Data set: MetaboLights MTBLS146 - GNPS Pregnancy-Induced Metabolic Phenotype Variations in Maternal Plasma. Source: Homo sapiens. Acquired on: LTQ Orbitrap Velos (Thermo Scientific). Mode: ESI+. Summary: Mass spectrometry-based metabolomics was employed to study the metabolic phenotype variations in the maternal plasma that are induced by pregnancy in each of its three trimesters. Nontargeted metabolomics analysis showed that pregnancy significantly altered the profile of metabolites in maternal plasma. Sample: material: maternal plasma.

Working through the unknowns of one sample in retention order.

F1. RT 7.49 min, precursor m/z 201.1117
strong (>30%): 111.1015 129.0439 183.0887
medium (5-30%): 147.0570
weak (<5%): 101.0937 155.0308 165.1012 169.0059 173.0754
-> Tentative composition C10H17O4+. This scan alone may not settle the call. Much of the strong signal is not assigned to this ion.

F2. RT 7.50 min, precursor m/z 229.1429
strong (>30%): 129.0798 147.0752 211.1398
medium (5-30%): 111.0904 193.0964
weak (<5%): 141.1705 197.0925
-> The ion is C12H21O4+. This scan alone may not settle the call. Much of the strong signal is not assigned to this ion.

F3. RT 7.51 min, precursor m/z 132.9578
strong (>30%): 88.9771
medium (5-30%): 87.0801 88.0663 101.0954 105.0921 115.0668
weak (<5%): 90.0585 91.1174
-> Reads as inorganic or metal-containing ion. This scan alone may not settle the call. Confidence 0.70.

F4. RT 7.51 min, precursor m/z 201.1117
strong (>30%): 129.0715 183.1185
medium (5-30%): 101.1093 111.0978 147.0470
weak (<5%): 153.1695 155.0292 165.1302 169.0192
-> Tentative composition C10H17O4+. This scan alone may not settle the call. Much of the strong signal is not assigned to this ion.

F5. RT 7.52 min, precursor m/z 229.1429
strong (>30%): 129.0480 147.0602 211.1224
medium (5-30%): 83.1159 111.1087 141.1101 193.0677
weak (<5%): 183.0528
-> The ion is C12H21O4+. This scan alone may not settle the call. Much of the strong signal is not assigned to this ion.

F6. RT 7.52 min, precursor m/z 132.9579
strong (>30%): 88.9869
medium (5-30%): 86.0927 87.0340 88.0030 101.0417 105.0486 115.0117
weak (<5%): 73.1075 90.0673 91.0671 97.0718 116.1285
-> Reads as inorganic or metal-containing ion. This scan alone may not settle the call. Confidence 0.69.

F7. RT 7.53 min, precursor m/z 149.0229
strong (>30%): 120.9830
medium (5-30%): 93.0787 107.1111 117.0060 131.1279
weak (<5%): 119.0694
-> Reads as inorganic or metal-containing ion. This scan alone may not settle the call. Confidence 0.66.

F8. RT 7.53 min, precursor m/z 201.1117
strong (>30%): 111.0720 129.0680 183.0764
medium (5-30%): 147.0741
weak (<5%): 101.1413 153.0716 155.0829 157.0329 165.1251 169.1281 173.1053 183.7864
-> Tentative composition C10H17O4+. This scan alone may not settle the call. Much of the strong signal is not assigned to this ion.

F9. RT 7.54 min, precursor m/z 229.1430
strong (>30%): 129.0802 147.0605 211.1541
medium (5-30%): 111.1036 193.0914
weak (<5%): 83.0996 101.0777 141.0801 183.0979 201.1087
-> The ion is C12H21O4+. This scan alone may not settle the call. Much of the strong signal is not assigned to this ion.

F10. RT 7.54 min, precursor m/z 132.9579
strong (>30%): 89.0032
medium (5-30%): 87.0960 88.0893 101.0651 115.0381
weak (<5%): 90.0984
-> Reads as inorganic or metal-containing ion. This scan alone may not settle the call. Confidence 0.70.

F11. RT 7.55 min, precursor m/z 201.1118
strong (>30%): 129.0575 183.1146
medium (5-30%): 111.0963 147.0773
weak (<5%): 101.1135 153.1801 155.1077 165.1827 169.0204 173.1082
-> Tentative composition C10H17O4+. This scan alone may not settle the call. Much of the strong signal is not assigned to this ion.

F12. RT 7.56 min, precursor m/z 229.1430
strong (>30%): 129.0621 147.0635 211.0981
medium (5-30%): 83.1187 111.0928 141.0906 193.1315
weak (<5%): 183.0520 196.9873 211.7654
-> The ion is C12H21O4+. This scan alone may not settle the call. Much of the strong signal is not assigned to this ion.

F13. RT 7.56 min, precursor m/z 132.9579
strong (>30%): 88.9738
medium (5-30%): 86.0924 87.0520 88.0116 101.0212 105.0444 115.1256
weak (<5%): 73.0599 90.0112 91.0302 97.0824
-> Reads as inorganic or metal-containing ion. This scan alone may not settle the call. Confidence 0.77.

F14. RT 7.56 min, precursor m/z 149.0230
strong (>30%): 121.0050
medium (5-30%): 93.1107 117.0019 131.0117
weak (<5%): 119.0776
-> Tentative composition C8H5O3+. This scan alone may not settle the call. Much of the strong signal is not assigned to this ion.

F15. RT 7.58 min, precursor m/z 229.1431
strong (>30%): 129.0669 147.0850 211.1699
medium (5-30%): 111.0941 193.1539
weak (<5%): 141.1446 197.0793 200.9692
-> Tentative composition C12H21O4+. This scan alone may not settle the call. Much of the strong signal is not assigned to this ion.

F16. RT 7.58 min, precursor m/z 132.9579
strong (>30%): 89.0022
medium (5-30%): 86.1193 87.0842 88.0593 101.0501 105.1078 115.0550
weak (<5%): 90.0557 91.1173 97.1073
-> Reads as inorganic or metal-containing ion. This scan alone may not settle the call. Confidence 0.77.

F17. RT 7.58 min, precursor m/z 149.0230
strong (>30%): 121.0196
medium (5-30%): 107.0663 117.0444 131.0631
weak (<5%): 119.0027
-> Tentative composition C8H5O3+. This scan alone may not settle the call. Much of the strong signal is not assigned to this ion.

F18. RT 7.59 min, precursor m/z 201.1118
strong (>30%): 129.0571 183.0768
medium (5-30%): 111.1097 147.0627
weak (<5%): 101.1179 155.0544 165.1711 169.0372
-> Tentative composition C10H17O4+. This scan alone may not settle the call. Much of the strong signal is not assigned to this ion.

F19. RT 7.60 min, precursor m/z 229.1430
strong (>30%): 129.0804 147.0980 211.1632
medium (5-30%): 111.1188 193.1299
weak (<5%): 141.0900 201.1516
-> Tentative composition C12H21O4+. This scan alone may not settle the call. Much of the strong signal is not assigned to this ion.

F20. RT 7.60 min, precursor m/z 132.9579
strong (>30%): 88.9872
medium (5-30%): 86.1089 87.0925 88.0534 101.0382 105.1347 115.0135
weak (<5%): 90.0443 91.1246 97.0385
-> Reads as inorganic or metal-containing ion. This scan alone may not settle the call. Confidence 0.69.

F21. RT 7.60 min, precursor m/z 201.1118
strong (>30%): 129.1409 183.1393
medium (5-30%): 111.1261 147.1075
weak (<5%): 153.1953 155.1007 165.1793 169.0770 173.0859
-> Tentative composition C10H17O4+. This scan alone may not settle the call. Much of the strong signal is not assigned to this ion.

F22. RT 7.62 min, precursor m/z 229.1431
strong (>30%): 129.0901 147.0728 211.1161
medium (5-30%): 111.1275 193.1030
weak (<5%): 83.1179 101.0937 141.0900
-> Tentative composition C12H21O4+. This scan alone may not settle the call. Much of the strong signal is not assigned to this ion.

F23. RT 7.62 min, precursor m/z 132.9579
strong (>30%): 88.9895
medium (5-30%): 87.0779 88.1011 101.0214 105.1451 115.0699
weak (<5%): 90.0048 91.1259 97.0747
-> Reads as inorganic or metal-containing ion. This scan alone may not settle the call. Confidence 0.75.

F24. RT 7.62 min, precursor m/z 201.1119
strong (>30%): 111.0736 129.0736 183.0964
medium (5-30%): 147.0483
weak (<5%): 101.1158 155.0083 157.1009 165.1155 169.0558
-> Tentative composition C10H17O4+. This scan alone may not settle the call. Much of the strong signal is not assigned to this ion.

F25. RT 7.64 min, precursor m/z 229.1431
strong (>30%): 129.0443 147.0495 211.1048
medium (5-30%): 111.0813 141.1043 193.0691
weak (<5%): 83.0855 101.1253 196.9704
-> Tentative composition C12H21O4+. This scan alone may not settle the call. Much of the strong signal is not assigned to this ion.

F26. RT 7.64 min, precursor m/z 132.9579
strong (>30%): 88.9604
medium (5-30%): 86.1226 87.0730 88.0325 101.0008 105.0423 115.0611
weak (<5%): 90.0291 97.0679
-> Reads as inorganic or metal-containing ion. This scan alone may not settle the call. Confidence 0.74.

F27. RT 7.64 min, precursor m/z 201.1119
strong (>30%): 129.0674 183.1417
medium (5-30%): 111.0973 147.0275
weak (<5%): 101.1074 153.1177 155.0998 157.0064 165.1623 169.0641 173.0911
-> Tentative composition C10H17O4+. This scan alone may not settle the call. Much of the strong signal is not assigned to this ion.

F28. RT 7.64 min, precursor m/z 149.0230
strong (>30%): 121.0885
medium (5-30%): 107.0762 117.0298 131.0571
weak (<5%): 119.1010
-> Tentative composition C8H5O3+. This scan alone may not settle the call. Much of the strong signal is not assigned to this ion.

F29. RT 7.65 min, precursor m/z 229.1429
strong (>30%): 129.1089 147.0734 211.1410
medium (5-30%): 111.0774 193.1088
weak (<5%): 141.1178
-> Tentative composition C12H21O4+. This scan alone may not settle the call. Much of the strong signal is not assigned to this ion.
